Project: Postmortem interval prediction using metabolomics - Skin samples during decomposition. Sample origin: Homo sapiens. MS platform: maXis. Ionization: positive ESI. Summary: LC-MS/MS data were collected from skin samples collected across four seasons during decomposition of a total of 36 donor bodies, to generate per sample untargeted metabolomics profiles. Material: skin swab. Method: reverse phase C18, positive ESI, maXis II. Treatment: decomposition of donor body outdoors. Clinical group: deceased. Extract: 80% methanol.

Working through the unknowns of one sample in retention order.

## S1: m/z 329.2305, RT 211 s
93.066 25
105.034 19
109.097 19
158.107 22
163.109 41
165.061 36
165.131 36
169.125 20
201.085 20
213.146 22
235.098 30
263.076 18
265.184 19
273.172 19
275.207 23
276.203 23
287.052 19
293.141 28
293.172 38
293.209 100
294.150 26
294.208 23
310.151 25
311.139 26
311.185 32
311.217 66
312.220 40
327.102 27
Best ion formula, uncertain: C18H33O5+. The call may need more than this one scan. Much of the strong signal is not assigned to this ion.

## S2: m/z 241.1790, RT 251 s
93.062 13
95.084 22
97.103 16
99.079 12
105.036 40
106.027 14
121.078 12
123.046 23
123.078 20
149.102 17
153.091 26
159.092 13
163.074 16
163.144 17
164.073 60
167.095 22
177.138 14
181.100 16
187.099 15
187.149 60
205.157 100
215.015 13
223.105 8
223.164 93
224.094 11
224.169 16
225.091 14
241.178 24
Best ion formula, uncertain: C14H25O3+. Much of the strong signal is not assigned to this ion.

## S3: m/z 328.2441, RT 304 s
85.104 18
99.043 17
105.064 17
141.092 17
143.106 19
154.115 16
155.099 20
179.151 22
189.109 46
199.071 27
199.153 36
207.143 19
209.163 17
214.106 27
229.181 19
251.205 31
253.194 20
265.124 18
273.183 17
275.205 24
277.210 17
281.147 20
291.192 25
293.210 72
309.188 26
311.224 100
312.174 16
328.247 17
Best ion formula, uncertain: C18H34NO4+. This scan alone may not settle the call. Much of the strong signal is not assigned to this ion.

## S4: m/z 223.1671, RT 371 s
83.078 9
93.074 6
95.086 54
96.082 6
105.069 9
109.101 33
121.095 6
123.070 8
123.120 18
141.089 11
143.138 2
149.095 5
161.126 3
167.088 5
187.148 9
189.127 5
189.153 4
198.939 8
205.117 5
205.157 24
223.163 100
Neutral losses: H2O to 205.157, 2 H2O to 187.148.

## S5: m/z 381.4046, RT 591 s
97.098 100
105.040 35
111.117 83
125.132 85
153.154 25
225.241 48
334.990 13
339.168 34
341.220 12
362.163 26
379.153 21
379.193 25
Fragments with one fitting formula: 125.132 C9H17+, 111.117 C8H15+.
